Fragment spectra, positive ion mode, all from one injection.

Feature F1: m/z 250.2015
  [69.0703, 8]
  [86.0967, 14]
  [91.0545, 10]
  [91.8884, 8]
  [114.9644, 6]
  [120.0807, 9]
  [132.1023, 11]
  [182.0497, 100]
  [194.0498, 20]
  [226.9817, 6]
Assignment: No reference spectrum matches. No confident formula. Low-mass fragments fit 132.1023 C6H14NO2+, 86.0967 C5H12N+. It comes off at 8.8 min.

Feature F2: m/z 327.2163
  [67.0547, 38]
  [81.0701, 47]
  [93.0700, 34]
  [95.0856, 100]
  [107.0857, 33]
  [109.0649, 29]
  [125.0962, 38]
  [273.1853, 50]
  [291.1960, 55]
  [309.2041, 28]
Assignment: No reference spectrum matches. No confident formula. Neutral losses: 2 H2O to 291.1960, 3 H2O to 273.1853. Low-mass fragments fit 125.0962 C8H13O+, 109.0649 C7H9O+, 107.0857 C8H11+, 95.0856 C7H11+, 93.0700 C7H9+, 81.0701 C6H9+, 67.0547 C5H7+. It comes off at 8.7 min.

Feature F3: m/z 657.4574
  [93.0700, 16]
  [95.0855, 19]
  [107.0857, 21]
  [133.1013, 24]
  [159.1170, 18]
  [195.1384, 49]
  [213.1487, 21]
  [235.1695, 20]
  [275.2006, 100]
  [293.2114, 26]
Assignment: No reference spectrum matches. No confident formula. Low-mass fragments fit 159.1170 C12H15+, 133.1013 C10H13+, 107.0857 C8H11+, 95.0855 C7H11+, 93.0700 C7H9+. It comes off at 8.8 min.

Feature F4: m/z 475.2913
  [71.0858, 25] <C5H11+>
  [81.0701, 24] <C6H9+>
  [85.0285, 23] <C4H5O2+>
  [99.0806, 21] <C6H11O+>
  [123.1170, 12] <C9H15+>
  [141.1277, 17] <C9H17O+>
  [151.1121, 19] <C10H15O+>
  [163.1121, 14] <C11H15O+>
  [277.2166, 42] <C18H29O2+>
  [295.2269, 100] <C18H31O3+>
Assignment: Tentative composition C24H43O9+. Confidence 0.76. It comes off at 8.8 min.

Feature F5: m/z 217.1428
  [69.0702, 35] <C5H9+>
  [81.0701, 15] <C6H9+>
  [93.0700, 16] <C7H9+>
  [95.0855, 17] <C7H11+>
  [97.0649, 20] <C6H9O+>
  [107.0856, 25] <C8H11+>
  [119.0856, 19] <C9H11+ loss of C2H10O4>
  [135.1169, 100] <C10H15+ loss of CH6O4>
  [153.1275, 58] <C10H17O+ loss of CH2O2 + H2O>
  [217.1435, 45] <C11H21O4+ (precursor)>
Assignment: Likely Undecanedioic acid, O=C(O)CCCCCCCCCC(=O)O (C11H20O4, [M+H]+). Confidence 0.85. It comes off at 8.8 min.
Structure candidates for C11H20O4 [M+H]+, most likely first: Undecanedioic acid, O=C(O)CCCCCCCCCC(=O)O 85%; none of these 15%

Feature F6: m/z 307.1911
  [81.0701, 39] <C6H9+>
  [93.0699, 34] <C7H9+>
  [95.0858, 26] <C7H11+>
  [119.0857, 26] <C9H11+>
  [123.0807, 50] <C8H11O+>
  [125.0965, 35] <C8H13O+>
  [147.1172, 42] <C11H15+>
  [165.0910, 34] <C10H13O2+>
  [273.1847, 71]
  [291.1956, 100]
Assignment: Composition C18H27O4+; not identified further. Confidence 0.96. It comes off at 8.9 min.

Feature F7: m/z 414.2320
  [67.0547, 13] <C5H7+>
  [122.0270, 50] <C3H8NO2S+>
  [131.0857, 13] <C10H11+>
  [133.1012, 17] <C10H13+>
  [151.1119, 35] <C10H15O+>
  [257.1899, 14] <C18H25O+>
  [275.2012, 49] <C18H27O2+>
  [293.2111, 100] <C18H29O3+>
  [396.2218, 27] <C21H34NO4S+ loss of H2O>
  [414.2299, 35] <C21H36NO5S+ (precursor)>
Assignment: Tentative composition C21H36NO5S+. Confidence 0.87. It comes off at 8.9 min.

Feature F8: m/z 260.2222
  [60.0448, 67]
  [69.0703, 13] <C5H9+>
  [81.0702, 13] <C6H9+>
  [84.0810, 11]
  [95.0856, 15] <C7H11+>
  [109.1012, 14] <C8H13+>
  [212.2371, 15]
  [215.1634, 6] <C12H23O3+ loss of C2H7N>
  [224.2371, 13]
  [242.2480, 100]
Assignment: Tentative composition C14H30NO3+. This ion alone may not settle the call. Confidence 0.64. It comes off at 8.8 min.

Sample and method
Sample origin: Bacteroides thetaiotaomicron
Acquired on: Q Exactive
Sample: extract: C18 SPE, methanol-water (1:1); treatment: Pickles extract; method: C18 reverse phase, positive mode, Q Exactive; time: 72 h; medium: PSB; strain: VPI-5482
Data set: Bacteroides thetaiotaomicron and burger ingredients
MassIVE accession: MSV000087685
